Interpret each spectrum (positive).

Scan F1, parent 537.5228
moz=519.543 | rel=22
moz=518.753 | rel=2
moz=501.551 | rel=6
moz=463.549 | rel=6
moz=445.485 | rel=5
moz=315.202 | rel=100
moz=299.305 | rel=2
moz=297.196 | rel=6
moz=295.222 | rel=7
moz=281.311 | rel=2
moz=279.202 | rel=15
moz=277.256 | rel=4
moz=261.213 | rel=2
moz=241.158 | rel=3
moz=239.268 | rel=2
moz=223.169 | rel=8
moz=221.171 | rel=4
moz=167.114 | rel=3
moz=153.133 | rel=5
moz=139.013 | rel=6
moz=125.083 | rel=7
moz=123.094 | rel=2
Best ion formula, uncertain: C35H69O3+. A better scan would help confirm this. Much of the strong signal is not assigned to this ion. RT = 23.7 min

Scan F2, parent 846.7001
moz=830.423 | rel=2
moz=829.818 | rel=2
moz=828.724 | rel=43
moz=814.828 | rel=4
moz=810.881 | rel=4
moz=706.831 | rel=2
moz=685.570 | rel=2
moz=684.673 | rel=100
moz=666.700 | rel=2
Best ion formula, uncertain: C48H96NO10+. A better scan would help confirm this. RT = 24.1 min

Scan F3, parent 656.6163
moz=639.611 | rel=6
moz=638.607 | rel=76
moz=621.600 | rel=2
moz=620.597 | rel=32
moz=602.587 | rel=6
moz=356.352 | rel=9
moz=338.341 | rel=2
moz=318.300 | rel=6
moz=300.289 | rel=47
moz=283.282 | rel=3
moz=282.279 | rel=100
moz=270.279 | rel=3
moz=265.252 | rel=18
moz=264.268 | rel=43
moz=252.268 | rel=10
Neutral losses: H2O to 638.607, 2 H2O to 620.597. Peaks explained: 638.607 C40H80NO4+, 620.597 C40H78NO3+, 300.289 C18H38NO2+, 282.279 C18H36NO+, 265.252 C18H33O+, 264.268 C18H34N+. Tentatively the lipid Cer 40:0;O4 (C40H81NO5, [M+H]+). RT = 23.8 min

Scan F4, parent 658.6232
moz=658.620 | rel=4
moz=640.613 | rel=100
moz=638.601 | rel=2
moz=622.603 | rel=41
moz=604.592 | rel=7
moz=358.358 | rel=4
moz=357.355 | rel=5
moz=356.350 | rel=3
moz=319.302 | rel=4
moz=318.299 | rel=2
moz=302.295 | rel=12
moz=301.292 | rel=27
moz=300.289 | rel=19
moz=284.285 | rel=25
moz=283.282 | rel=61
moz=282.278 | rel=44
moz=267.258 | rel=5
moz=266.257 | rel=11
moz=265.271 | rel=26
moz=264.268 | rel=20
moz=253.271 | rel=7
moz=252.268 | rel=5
Neutral losses: H2O to 640.613, 2 H2O to 622.603. Ion formula C40H82NO5+; adduct and structure open. What was isolated is the M+2 isotope of that ion. RT = 23.8 min

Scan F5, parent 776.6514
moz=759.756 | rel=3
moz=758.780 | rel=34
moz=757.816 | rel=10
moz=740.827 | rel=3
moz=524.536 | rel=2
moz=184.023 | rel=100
Best ion formula, uncertain: C44H91NO7P+. A better scan would help confirm this. RT = 23.7 min

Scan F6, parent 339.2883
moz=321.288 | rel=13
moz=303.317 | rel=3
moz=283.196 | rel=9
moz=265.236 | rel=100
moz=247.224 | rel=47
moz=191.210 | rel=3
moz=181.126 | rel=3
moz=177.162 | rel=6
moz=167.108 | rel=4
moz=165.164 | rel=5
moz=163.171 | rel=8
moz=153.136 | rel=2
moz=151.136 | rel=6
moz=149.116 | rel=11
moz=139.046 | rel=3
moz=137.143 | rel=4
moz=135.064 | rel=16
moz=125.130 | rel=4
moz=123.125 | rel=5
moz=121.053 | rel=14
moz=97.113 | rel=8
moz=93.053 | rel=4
Ion formula C21H39O3+; adduct and structure open. A better scan would help confirm this. Much of the strong signal is not assigned to this ion. RT = 23.7 min

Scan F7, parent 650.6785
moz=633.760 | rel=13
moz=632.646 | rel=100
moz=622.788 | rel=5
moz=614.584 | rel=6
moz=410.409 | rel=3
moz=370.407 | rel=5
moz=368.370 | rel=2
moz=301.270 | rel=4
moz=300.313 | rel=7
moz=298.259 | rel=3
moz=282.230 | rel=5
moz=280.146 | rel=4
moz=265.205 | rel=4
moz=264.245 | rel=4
Best ion formula, uncertain: C43H88NO2+. A better scan would help confirm this. RT = 24.3 min

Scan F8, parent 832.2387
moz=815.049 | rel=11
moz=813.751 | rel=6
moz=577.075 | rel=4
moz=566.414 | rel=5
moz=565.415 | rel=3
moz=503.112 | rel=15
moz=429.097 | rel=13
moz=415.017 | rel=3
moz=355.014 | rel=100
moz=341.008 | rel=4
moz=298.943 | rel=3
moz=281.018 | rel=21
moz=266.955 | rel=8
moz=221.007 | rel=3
Reads as siloxane background ion. A better scan would help confirm this. RT = 23.8 min

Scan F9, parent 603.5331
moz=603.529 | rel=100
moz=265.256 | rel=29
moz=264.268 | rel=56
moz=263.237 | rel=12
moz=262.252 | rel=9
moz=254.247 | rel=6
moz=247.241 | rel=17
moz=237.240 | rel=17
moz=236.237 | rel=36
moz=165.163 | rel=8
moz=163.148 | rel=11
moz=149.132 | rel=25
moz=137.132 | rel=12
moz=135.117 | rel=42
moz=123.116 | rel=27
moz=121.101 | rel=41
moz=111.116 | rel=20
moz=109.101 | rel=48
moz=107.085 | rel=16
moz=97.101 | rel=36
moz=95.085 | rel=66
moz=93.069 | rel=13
By mass alone: 135.117 C10H15+, 109.101 C8H13+, 95.085 C7H11+. RT = 23.8 min

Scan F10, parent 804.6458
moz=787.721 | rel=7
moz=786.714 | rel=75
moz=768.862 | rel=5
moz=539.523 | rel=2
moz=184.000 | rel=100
Tentatively the lipid PC 37:0 (C45H91NO8P, [M]+). RT = 23.8 min

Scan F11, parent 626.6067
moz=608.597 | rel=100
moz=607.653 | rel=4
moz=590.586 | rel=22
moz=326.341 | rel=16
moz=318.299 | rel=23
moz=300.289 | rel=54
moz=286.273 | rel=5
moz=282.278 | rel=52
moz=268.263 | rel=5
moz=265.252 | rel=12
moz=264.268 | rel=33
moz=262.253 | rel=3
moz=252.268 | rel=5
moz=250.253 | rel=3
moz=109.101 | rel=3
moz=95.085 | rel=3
Neutral losses: H2O to 608.597, 2 H2O to 590.586. Peaks explained: 608.597 C39H78NO3+, 300.289 C18H38NO2+, 282.278 C18H36NO+, 264.268 C18H34N+. Tentatively the lipid Cer 39:0;O3 (C39H79NO4, [M+H]+). RT = 23.7 min

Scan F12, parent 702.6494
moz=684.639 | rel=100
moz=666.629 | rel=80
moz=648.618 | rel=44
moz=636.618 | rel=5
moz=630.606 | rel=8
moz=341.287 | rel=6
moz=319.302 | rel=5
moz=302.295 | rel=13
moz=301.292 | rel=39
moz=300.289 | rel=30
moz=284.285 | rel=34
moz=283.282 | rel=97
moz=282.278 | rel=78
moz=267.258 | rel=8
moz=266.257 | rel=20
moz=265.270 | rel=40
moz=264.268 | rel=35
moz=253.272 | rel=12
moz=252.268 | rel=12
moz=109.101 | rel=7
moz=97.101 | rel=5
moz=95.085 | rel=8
Neutral losses: H2O to 684.639, 2 H2O to 666.629, 3 H2O to 648.618. Ion formula C42H86NO6+; adduct and structure open. What was isolated is the M+2 isotope of that ion. RT = 24.0 min

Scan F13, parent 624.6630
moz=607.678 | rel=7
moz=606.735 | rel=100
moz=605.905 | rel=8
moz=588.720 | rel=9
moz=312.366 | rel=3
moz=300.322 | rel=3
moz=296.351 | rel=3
Reads as inorganic or metal-containing ion. A better scan would help confirm this. RT = 24.0 min

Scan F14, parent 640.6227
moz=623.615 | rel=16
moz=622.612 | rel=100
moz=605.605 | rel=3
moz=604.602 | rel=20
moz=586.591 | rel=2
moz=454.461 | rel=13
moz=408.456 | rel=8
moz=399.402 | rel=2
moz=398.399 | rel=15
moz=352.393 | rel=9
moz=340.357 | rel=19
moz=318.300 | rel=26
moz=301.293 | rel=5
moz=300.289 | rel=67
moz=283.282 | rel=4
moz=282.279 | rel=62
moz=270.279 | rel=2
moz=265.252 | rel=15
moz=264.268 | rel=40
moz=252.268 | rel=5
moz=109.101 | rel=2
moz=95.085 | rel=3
Neutral losses: H2O to 622.612, 2 H2O to 604.602. Peaks explained: 622.612 C40H80NO3+, 300.289 C18H38NO2+. Likely the lipid Cer 40:0;O3 (C40H81NO4, [M+H]+). RT = 24.2 min

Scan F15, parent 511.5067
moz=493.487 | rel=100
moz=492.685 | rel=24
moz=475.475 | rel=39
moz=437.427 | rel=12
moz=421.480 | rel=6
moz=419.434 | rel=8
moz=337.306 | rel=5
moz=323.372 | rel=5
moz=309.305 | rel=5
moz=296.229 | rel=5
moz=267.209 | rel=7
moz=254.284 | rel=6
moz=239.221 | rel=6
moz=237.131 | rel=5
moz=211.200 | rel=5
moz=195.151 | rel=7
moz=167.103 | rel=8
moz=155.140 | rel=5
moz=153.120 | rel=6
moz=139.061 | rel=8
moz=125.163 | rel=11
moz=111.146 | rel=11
Ion formula C33H67O3+; adduct and structure open. A better scan would help confirm this. RT = 24.1 min

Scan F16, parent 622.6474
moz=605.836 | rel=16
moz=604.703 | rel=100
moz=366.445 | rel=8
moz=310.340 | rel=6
Best ion formula, uncertain: C41H84NO2+. RT = 24.1 min

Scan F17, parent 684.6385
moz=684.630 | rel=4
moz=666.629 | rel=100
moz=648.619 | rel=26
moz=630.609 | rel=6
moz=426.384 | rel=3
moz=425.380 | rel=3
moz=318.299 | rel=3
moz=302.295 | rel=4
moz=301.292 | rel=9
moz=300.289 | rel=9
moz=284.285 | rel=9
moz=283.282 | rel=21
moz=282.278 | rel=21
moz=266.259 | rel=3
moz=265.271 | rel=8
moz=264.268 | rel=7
Neutral losses: H2O to 666.629, 2 H2O to 648.619. Ion formula C42H84NO5+; adduct and structure open. What was isolated is the M+2 isotope of that ion. RT = 23.8 min

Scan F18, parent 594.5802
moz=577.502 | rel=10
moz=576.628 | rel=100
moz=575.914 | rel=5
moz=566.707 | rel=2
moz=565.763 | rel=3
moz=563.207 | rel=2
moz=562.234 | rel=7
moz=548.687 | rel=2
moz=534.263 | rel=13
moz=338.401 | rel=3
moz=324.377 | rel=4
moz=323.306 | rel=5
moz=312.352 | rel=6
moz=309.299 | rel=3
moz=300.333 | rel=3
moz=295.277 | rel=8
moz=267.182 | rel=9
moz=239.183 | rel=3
Best ion formula, uncertain: C38H76NO3+. A better scan would help confirm this. RT = 23.9 min

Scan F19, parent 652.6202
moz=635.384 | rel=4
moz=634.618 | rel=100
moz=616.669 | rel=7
Best ion formula, uncertain: C41H82NO4+. RT = 24.2 min

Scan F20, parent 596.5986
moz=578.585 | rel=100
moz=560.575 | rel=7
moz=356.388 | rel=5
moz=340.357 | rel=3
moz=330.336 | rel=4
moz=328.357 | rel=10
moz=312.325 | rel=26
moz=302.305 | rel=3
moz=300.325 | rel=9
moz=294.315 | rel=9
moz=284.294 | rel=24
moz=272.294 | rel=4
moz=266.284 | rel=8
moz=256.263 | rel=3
Fragments: 578.585 C38H76NO2+, 312.325 C20H42NO+. Likely the lipid Cer 38:0;O2 (C38H77NO3, [M+H]+). RT = 24.2 min

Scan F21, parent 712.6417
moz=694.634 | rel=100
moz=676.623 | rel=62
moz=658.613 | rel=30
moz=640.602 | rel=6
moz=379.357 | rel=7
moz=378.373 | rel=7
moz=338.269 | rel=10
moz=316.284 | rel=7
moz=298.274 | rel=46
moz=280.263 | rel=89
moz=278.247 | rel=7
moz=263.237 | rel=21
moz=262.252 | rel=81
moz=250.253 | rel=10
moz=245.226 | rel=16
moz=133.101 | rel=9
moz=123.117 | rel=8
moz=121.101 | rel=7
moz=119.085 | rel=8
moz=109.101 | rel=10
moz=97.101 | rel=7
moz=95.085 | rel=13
Neutral losses: 2 H2O to 676.623, 3 H2O to 658.613. Assigned ions: 694.634 C43H84NO5+, 280.263 C18H34NO+, 262.252 C18H32N+. Tentatively the lipid Cer 43:1;O5 (C43H85NO6, [M+H]+). RT = 24.1 min

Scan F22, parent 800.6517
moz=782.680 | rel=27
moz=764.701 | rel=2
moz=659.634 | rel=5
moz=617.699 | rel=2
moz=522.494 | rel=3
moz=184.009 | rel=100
Best ion formula, uncertain: C46H91NO7P+. A better scan would help confirm this. RT = 23.6 min

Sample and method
Source given for the study: soil microbial community
Mass spectrometer: LTQ Orbitrap Velos Pro
Method: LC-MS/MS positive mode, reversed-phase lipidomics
Material: arid grassland soil
Time: 90 min after wet-up
Treatment: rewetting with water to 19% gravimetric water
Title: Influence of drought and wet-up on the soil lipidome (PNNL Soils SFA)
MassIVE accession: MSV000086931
